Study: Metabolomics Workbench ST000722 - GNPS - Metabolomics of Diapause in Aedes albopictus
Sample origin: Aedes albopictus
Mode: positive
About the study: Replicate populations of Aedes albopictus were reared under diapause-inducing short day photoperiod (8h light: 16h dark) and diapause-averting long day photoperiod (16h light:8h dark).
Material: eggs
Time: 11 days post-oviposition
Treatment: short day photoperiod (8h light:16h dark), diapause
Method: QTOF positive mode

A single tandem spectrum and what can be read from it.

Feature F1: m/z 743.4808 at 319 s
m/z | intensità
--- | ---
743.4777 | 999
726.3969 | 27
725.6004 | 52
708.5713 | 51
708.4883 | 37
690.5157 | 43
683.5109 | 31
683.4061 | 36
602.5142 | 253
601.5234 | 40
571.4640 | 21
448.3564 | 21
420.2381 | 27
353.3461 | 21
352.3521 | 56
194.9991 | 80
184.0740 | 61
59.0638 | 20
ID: Tentative composition C38H73NaO10P+.
